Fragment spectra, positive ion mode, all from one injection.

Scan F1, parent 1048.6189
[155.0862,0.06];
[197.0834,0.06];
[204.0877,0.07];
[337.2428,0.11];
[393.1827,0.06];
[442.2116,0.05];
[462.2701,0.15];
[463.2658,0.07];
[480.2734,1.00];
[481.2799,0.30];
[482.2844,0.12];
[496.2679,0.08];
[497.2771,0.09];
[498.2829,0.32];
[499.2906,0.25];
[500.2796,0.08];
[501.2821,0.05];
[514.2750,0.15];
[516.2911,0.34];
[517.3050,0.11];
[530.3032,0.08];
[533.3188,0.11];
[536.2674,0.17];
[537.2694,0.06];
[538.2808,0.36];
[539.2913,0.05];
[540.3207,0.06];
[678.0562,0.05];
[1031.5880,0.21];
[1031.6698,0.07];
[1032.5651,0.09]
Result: Tentative composition C52H94N3O14S2+. This ion alone may not settle the call. Estimated probability 0.88. It comes off at 266 s.
Fragment ions: 1031.5880 C52H91N2O14S2+ (NH3 lost); 197.0834 C7H17O4S+; 155.0862 C12H11+

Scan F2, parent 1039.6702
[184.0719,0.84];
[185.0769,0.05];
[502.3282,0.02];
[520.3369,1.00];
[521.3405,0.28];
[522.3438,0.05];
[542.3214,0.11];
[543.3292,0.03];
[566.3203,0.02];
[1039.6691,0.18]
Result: Tentative composition C52H101N2O14P2+. Some main peaks are unassigned, so the spectrum may be mixed. It comes off at 379 s.

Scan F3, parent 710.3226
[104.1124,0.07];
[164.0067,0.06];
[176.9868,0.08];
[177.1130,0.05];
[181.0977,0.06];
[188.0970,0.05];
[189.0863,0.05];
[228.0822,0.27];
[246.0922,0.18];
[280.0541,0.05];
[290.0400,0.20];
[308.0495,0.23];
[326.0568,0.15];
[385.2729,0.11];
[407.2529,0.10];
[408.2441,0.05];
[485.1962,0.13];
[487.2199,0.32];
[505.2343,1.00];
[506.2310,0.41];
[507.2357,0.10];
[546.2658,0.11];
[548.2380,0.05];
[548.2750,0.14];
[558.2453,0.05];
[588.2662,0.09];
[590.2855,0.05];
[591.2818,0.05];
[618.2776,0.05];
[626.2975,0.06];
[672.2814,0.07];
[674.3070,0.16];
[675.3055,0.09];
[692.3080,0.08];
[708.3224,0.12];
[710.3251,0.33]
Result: Tentative composition C33H54NNaO12P+. Estimated probability 0.67. It comes off at 374 s.
Ranked candidates for C33H54NO12P [M+Na]+: CCC=CCC=CCC=CCC=CCC=CCC=CCCC(=O)OCC(O)COP(=O)(O)OCCNCC1(O)OCC(O)C(O)C1O 0.47; CCC=CCC=CCC=CCC=CCC=CCC=CCCC(=O)OC(CO)COP(=O)(O)OCCNCC1(O)OCC(O)C(O)C1O 0.05; none of these 0.48
Fragment ions: 548.2750 C27H44NNaO7P+; 548.2380 C26H40NNaO8P+; 506.2310 C26H37NO7P+; 280.0541 C7H16NNaO7P+; 246.0922 C17H12NO+; 177.1130 C8H17O4+

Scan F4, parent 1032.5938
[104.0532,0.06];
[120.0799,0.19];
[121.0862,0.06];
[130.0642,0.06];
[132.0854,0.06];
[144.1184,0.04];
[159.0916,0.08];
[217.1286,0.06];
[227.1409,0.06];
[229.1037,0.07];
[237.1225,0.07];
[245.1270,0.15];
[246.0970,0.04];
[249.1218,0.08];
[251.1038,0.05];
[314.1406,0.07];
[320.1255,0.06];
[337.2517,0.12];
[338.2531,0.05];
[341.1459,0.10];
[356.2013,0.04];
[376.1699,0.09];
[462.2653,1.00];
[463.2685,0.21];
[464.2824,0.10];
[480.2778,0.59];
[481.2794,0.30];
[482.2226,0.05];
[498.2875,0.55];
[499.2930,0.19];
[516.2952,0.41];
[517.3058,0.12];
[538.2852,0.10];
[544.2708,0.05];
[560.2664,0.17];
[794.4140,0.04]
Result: Tentative composition C52H91N2O14S2+. The selected precursor is its M+1 isotope peak. Estimated probability 0.87. It comes off at 290 s.

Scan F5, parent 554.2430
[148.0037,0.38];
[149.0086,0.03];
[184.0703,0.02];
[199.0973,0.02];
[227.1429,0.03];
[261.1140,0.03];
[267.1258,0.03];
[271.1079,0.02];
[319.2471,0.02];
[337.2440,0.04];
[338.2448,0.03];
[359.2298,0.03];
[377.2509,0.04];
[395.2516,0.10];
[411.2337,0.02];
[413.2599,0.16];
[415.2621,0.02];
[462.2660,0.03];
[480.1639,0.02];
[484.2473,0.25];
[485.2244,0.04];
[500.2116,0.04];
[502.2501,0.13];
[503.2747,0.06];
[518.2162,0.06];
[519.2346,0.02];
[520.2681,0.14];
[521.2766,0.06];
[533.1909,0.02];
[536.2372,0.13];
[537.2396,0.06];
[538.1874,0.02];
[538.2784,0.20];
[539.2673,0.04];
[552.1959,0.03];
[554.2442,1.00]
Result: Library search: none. Formula: undetermined. Neutral losses: H2O to 536.2372, 3 H2O to 500.2116. It comes off at 288 s.

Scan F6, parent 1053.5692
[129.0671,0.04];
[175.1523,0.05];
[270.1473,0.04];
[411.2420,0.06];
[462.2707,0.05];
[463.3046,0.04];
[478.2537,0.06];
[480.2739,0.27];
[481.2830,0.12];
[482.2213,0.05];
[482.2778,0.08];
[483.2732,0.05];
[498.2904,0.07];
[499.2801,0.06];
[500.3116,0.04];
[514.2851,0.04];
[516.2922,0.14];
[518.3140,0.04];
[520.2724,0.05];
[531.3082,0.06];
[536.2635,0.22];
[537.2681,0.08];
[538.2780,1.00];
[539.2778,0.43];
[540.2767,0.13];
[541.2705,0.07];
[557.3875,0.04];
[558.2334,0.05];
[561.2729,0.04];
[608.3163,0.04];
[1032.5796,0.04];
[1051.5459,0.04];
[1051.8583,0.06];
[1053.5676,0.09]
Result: Composition C52H90N2NaO14S2+; not identified further. Some main peaks are unassigned, so the spectrum may be mixed. It comes off at 267 s.

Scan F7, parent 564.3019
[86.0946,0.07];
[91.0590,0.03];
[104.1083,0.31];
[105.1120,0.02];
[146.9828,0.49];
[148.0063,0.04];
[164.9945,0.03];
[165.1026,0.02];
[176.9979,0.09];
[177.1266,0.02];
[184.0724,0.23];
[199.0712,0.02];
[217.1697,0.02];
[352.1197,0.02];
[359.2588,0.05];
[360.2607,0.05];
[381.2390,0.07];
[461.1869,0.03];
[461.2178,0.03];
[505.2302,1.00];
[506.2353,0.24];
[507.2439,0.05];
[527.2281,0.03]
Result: Probably LPC 20:5, C28H48NO7P, as [M+Na]+. Estimated probability 0.72. It comes off at 367 s.
Fragment ions: 505.2302 C25H39NaO7P+ (C3H9N lost); 359.2588 C23H35O3+

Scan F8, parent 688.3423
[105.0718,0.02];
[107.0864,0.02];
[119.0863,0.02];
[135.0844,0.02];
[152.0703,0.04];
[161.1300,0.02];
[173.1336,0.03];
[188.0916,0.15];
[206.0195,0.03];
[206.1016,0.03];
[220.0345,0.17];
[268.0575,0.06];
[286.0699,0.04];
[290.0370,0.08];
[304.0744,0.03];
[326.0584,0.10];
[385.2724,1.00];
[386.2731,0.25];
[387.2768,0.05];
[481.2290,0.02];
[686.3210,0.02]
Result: Tentative composition C33H55NO12P+. Estimated probability 0.66. It comes off at 369 s.
Ranked candidates for C33H54NO12P [M+H]+: CCC=CCC=CCC=CCC=CCC=CCC=CCCC(=O)OC(CO)COP(=O)(O)OCCNCC1(O)OCC(O)C(O)C1O 0.33; CCC=CCC=CCC=CCC=CCC=CCC=CCCC(=O)OCC(O)COP(=O)(O)OCCNCC1(O)OCC(O)C(O)C1O 0.14; none of these 0.53
Fragment ions: 268.0575 C8H15NO7P+; 188.0916 C8H14NO4+; 152.0703 C8H10NO2+

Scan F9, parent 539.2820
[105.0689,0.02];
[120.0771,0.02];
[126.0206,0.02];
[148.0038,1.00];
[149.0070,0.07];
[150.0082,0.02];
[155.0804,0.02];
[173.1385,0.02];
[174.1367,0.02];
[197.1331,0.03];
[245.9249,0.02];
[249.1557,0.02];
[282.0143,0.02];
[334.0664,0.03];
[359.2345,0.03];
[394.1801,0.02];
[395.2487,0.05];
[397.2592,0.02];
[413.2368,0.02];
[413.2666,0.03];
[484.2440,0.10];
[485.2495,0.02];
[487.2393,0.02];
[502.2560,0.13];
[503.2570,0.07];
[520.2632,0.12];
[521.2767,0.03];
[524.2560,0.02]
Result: Composition C26H45NNaO7S+; not identified further. The selected precursor is its M+1 isotope peak. Estimated probability 0.92. It comes off at 260 s.

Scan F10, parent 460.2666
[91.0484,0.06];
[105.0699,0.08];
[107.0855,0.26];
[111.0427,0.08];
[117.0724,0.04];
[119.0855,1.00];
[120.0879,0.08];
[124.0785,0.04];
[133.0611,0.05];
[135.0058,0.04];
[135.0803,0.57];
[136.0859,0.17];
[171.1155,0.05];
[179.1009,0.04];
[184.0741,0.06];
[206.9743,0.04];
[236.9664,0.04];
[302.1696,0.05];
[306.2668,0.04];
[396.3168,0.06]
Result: Tentative composition C26H38NO6+. This scan alone may not settle the call. Estimated probability 0.70. It comes off at 362 s.
Fragment ions: 171.1155 C13H15+; 135.0803 C9H11O+; 119.0855 C9H11+; 107.0855 C8H11+; 105.0699 C8H9+

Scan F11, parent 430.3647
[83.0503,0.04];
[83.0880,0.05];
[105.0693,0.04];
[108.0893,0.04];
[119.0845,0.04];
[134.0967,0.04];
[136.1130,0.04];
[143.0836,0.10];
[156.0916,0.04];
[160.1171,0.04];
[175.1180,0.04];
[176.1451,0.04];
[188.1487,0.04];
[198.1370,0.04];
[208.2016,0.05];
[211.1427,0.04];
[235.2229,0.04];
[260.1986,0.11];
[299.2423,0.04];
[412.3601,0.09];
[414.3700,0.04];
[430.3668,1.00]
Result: Tentative composition C28H48NO2+. This scan alone may not settle the call. It comes off at 283 s.

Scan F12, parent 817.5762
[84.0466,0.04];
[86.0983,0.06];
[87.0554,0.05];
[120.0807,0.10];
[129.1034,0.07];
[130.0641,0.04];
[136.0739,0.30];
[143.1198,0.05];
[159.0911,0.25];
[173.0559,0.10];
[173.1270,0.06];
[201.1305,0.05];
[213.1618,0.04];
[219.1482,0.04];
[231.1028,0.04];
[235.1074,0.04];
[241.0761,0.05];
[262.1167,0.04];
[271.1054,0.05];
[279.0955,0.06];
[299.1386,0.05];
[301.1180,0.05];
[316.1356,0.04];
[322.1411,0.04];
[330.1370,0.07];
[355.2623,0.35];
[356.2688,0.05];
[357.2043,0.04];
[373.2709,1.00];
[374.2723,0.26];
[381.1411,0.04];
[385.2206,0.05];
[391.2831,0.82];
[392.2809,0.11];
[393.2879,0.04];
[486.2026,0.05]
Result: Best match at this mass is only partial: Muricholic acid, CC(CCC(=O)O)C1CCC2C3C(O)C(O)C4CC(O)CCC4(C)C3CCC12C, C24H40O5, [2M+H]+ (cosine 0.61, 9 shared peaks). Formula: undetermined. By mass alone: 159.0911 C10H11N2+, 120.0807 C8H10N+. Often a marker: 159.0911 (tryptophan immonium); isomers are possible. It comes off at 310 s.

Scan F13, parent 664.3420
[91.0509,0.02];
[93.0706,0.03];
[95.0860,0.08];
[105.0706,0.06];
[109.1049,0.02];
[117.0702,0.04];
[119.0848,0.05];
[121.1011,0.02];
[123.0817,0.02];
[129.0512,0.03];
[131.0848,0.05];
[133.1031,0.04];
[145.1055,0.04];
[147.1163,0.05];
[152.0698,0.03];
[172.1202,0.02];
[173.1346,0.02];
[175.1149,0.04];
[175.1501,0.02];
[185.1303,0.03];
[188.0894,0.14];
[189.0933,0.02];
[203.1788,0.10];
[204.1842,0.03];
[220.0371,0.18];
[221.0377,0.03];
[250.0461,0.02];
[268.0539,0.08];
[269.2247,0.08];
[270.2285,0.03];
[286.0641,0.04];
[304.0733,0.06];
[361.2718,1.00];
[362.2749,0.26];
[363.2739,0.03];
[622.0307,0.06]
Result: Ion C31H55NO12P+, likely [M+H]+ of C31H54NO12P; structure open. Estimated probability 0.79. It comes off at 369 s.
Ranked candidates for C31H54NO12P [M+H]+: CCCCCC=CCC=CCC=CCC=CCCCC(=O)OC(CO)COP(=O)(O)OCCNCC1(O)OCC(O)C(O)C1O (in silico) 0.15; CCCCCC=CCC=CCC=CCC=CCCCC(=O)OCC(O)COP(=O)(O)OCCNCC1(O)OCC(O)C(O)C1O (in silico) 0.05; none of these 0.80
Fragment ions: 361.2718 C23H37O3+; 269.2247 C20H29+; 220.0371 C7H11NO5P+; 203.1788 C15H23+; 147.1163 C11H15+; 131.0848 C10H11+; 119.0848 C9H11+; 105.0706 C8H9+; 95.0860 C7H11+

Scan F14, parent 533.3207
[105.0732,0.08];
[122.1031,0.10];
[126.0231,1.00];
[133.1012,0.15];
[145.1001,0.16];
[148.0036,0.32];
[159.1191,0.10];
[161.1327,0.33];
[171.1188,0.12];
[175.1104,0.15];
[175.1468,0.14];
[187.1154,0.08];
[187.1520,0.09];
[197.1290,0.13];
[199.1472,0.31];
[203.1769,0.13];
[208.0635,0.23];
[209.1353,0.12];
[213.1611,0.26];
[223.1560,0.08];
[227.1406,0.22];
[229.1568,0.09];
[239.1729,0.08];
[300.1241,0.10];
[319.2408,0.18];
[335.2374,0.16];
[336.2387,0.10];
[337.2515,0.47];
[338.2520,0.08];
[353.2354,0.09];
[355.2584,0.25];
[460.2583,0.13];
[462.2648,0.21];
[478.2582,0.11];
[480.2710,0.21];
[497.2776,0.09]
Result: Tentative composition C26H49N2O7S+. Class: Steroids and steroid derivatives. Estimated probability 0.85. It comes off at 272 s.
Fragment ions: 462.2648 C26H40NO4S+ (H9NO3 lost); 460.2583 C22H40N2O6S+•; 355.2584 C19H35N2O4+; 353.2354 C17H37O5S+; 336.2387 C16H34NO6+; 213.1611 C11H21N2O2+; 209.1353 C13H21S+; 208.0635 C7H14NO4S+; 199.1472 C15H19+; 197.1290 C10H17N2O2+; 187.1520 C11H23S+; 187.1154 C10H19OS+; 175.1468 C13H19+; 175.1104 C12H15O+; 171.1188 C10H19S+; 161.1327 C12H17+; 159.1191 C9H19S+; 145.1001 C11H13+; 133.1012 C10H13+; 105.0732 C5H13S+

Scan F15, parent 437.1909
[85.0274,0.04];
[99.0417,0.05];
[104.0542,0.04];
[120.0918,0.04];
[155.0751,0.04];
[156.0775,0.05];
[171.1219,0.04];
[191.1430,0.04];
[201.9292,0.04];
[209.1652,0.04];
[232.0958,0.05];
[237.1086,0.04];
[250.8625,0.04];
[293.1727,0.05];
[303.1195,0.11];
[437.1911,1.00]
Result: Tentative composition C24H30NaO6+. This scan alone may not settle the call. Estimated probability 0.77. It comes off at 360 s.
Fragment ions: 437.1911 precursor; 303.1195 C15H20NaO5+; 237.1086 C11H18NaO4+; 191.1430 C13H19O+; 99.0417 C3H8NaO2+; 85.0274 C4H5O2+

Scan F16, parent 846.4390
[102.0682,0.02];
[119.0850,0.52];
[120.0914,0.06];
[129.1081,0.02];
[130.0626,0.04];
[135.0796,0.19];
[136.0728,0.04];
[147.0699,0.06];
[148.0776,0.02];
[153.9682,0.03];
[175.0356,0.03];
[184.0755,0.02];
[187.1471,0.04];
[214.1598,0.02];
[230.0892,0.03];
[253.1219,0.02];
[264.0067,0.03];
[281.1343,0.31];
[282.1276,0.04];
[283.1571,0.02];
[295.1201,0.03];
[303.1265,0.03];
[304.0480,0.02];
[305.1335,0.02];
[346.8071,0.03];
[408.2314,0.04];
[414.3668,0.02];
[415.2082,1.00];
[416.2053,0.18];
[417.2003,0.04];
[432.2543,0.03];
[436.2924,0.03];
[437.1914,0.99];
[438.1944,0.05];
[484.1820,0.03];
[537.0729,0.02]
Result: Tentative composition C48H64NO12+. This ion alone may not settle the call. Estimated probability 0.70. It comes off at 362 s.
Fragment ions: 437.1914 C33H25O+; 416.2053 C23H30NO6+; 135.0796 C9H11O+; 119.0850 C9H11+

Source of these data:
Organism: Mus musculus
MS platform: maXis 4G
Material: liver
Extract: methanol-water (7:3)
Treatment: vehicle
Data set: Bile acids gavage experiment
MassIVE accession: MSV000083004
